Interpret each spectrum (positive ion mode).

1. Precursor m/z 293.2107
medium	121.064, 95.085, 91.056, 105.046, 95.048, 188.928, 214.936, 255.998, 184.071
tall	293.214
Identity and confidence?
No annotation. RT 3.4 min.

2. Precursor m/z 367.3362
medium	81.069 [C6H9+], 95.084, 93.071 [C7H9+], 145.103 [C11H13+], 133.101 [C10H13+], 159.117 [C12H15+], 91.054 [C7H7+]
tall	105.069 [C8H9+], 117.070 [C9H9+], 367.339 [precursor]
Identity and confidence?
Tentative composition C27H43+. RT 4.2 min.

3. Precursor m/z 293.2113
short	108.056, 105.043, 163.111 [C11H15O+], 107.049 [C7H7O+], 105.069 [C8H9+], 81.066, 81.035 [C5H5O+]
medium	121.066 [C8H9O+], 79.055 [C6H7+]
tall	293.212 [precursor]
Best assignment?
Tentative composition C18H29O3+. RT 3.7 min.

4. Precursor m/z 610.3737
short	104.108 [C5H14NO+], 185.077
medium	86.097 [C5H12N+], 125.000 [C2H6O4P+]
tall	184.074
Best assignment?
Tentatively the lipid PC 21:1;O2 (C29H56NO10P, [M+H]+). RT 3.5 min.

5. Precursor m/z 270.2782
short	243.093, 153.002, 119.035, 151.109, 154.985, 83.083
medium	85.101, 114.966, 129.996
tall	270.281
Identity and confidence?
Tentative composition C17H36NO+. A better scan would help confirm this. RT 4.2 min.

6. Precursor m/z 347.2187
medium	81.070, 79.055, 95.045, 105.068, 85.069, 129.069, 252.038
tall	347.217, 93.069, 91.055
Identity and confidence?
Low-mass fragments fit 79.055 C6H7+. Formula candidates: C16H31N2O6+ (54% of fragment height). RT 3.7 min.

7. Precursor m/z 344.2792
medium	93.069 [C7H9+], 95.085 [C7H11+], 105.069 [C8H9+], 129.071 [C10H9+], 125.098 [C8H13O+], 107.048 [C7H7O+]
tall	293.211, 91.054 [C7H7+], 79.053 [C6H7+], 81.068
Annotation?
Tentative composition C19H38NO4+. RT 3.7 min.

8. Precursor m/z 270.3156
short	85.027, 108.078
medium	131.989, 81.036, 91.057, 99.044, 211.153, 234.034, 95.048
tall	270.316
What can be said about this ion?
Tentative composition C18H40N+. RT 3.5 min.

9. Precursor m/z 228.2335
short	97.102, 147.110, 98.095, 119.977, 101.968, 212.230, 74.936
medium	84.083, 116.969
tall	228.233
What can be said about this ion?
The ion is C14H30NO+. A better scan would help confirm this. RT 4.0 min.

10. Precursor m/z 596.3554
short	185.077, 596.355 [precursor]
medium	125.000 [C2H6O4P+], 86.097 [C5H12N+]
tall	184.073 [C5H15NO4P+]
Identity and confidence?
Probably PC 20:1;O2, C28H54NO10P, as [M+H]+. RT 3.5 min.

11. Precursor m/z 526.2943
medium	125.000 [C2H6O4P+], 86.097 [C5H12N+], 81.070 [C6H9+], 185.079
tall	184.073 [C5H15NO4P+], 385.273, 104.108 [C5H14NO+], 91.054 [C7H7+], 526.297 [precursor], 79.055 [C6H7+]
Best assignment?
Tentative composition C27H45NO7P+. RT 3.4 min.

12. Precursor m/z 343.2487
medium	95.086 [C7H11+], 109.102 [C8H13+], 81.033 [C5H5O+]
tall	79.055 [C6H7+], 105.070 [C8H9+], 293.210 [C18H29O3+], 83.049 [C5H7O+], 95.049 [C6H7O+], 81.070 [C6H9+], 91.052
Which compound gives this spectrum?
Tentative composition C19H35O5+. A better scan would help confirm this. RT 3.2 min.

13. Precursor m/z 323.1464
medium	95.050 [C6H7O+], 93.071 [C7H9+], 121.066 [C8H9O+], 135.079, 187.112 [C13H15O+], 199.111, 209.133
tall	323.146 [precursor], 91.055 [C7H7+], 79.055 [C6H7+]
Identity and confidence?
Tentative composition C15H24NaO6+. A better scan would help confirm this. RT 3.2 min.

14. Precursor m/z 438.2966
medium	267.286, 438.300 [precursor], 184.074, 84.080 [C5H10N+], 284.296 [C18H38NO+], 98.983 [H4O4P+], 81.070 [C6H9+], 155.007, 85.028 [C4H5O2+]
tall	266.285 [C18H36N+]
What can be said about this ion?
Tentative composition C21H45NO6P+. RT 3.5 min.

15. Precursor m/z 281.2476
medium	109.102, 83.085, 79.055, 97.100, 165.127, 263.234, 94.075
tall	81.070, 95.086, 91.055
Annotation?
Low-mass fragments fit 109.102 C8H13+, 97.100 C7H13+, 83.085 C6H11+, 79.055 C6H7+. RT 4.1 min.

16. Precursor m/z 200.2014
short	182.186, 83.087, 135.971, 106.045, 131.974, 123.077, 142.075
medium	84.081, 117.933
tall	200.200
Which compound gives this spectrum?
Tentative composition C12H26NO+. RT 3.8 min.

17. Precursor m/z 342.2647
medium	81.070 [C6H9+], 91.057, 79.054 [C6H7+], 81.034 [C5H5O+], 121.063, 105.068, 83.085 [C6H11+], 129.066, 83.053
tall	293.212 [C18H29O3+]
Which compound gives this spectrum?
Likely formula C19H32O4 ([M+NH4]+, ion C19H36NO4+). RT 3.8 min.

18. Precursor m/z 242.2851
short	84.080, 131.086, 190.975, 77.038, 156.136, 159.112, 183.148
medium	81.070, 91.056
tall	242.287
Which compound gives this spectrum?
Tentative composition C16H36N+. RT 3.3 min.

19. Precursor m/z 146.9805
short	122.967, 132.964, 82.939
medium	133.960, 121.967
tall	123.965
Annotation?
Likely inorganic or metal-containing ion. RT 4.3 min.

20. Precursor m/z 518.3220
short	460.253, 146.981 [C2H5NaO4P+], 313.274 [C19H37O3+], 98.984
medium	125.000, 104.107 [C5H14NO+], 459.248 [C21H41NaO7P+], 518.323 [precursor]
tall	184.074, 86.097 [C5H12N+]
Identity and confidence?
The ion is C24H50NNaO7P+. A better scan would help confirm this. RT 3.5 min.

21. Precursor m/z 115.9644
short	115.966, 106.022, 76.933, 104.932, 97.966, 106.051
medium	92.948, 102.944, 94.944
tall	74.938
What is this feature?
Likely inorganic or metal-containing ion. RT 3.8 min.

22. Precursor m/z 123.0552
medium	78.034 [C5H4N+], 96.045 [C5H6NO+]
tall	123.055 [precursor], 80.050 [C5H6N+]
Best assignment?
[M+H]+ of C6H6N2O, probably Nicotinamide, NC(=O)c1cccnc1. Likely class: Pyridines and derivatives. RT 4.4 min.
Possible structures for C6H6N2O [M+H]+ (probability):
  Nicotinamide, NC(=O)c1cccnc1: 78%
  not listed: 22%

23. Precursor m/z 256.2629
short	83.084 [C6H11+], 81.070 [C6H9+], 98.096 [C6H12N+], 95.087 [C7H11+], 110.099, 214.000, 224.142
medium	84.081 [C5H10N+], 238.255 [C16H32N+]
tall	256.263 [precursor]
Best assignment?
Likely formula C16H33NO ([M+H]+, ion C16H34NO+). RT 4.3 min.

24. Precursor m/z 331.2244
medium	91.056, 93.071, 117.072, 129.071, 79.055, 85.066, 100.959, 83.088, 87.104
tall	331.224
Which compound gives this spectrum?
Tentative composition C21H31O3+. A better scan would help confirm this. RT 3.9 min.

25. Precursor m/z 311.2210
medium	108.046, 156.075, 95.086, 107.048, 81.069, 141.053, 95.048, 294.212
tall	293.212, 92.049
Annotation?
The ion is C18H31O4+. A better scan would help confirm this. RT 3.4 min.

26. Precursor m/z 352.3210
medium	335.294 [C22H39O2+], 95.085 [C7H11+], 93.071 [C7H9+], 89.059, 352.326 [precursor], 109.100 [C8H13+], 97.063, 151.097, 79.051
tall	81.071 [C6H9+]
What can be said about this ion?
Tentative composition C22H42NO2+. A better scan would help confirm this. RT 3.9 min.

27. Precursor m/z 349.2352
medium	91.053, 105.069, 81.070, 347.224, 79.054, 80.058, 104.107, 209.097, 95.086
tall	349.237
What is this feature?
Tentative composition C21H33O4+. A better scan would help confirm this. RT 3.6 min.

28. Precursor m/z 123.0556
short	78.033 [C5H4N+]
medium	96.045 [C5H6NO+]
tall	123.056 [precursor], 80.050 [C5H6N+]
What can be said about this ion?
[M+H]+ of C6H6N2O, probably Nicotinamide, NC(=O)c1cccnc1. RT 3.8 min.
Possible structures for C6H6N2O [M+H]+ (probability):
  Nicotinamide, NC(=O)c1cccnc1: 90%
  not listed: 10%

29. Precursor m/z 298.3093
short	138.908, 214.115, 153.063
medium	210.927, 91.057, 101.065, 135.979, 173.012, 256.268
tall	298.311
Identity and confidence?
Tentative composition C19H40NO+. A better scan would help confirm this. RT 4.3 min.

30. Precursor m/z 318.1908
medium	119.085 [C9H11+], 129.071 [C10H9+], 147.117 [C11H15+], 229.093, 171.122, 81.034 [C5H5O+], 86.096 [C5H12N+], 110.068
tall	113.060 [C6H9O2+], 105.070 [C8H9+]
Annotation?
Tentative composition C15H28NO6+. A better scan would help confirm this. RT 3.2 min.

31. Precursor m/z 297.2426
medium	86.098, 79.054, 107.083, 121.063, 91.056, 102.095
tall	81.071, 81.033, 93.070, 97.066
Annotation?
Low-mass fragments fit 86.098 C5H12N+, 81.071 C6H9+. Possible markers: 86.098 (leucine or isoleucine immonium). RT 3.7 min.

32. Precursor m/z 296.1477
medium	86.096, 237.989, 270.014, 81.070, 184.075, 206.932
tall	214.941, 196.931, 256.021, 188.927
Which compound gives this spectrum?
Tentative composition C15H22NO5+. The call may need more than this one scan. Some main peaks are unassigned, so the spectrum may be mixed. RT 3.5 min.

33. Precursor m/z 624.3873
short	624.387 [precursor], 185.077
medium	125.000 [C2H6O4P+], 86.097 [C5H12N+]
tall	184.074 [C5H15NO4P+]
Identity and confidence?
Tentatively the lipid PC 22:1;O2 (C30H58NO10P, [M+H]+). RT 3.7 min.

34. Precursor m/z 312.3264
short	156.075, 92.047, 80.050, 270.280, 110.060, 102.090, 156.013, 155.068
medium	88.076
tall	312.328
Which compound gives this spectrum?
Tentative composition C20H42NO+. A better scan would help confirm this. RT 4.4 min.

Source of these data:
Source: Mus musculus
Acquired on: maXis
Sample: material: heart tissue; health: acute Trypanosoma cruzi infection (Chagas disease)
Title: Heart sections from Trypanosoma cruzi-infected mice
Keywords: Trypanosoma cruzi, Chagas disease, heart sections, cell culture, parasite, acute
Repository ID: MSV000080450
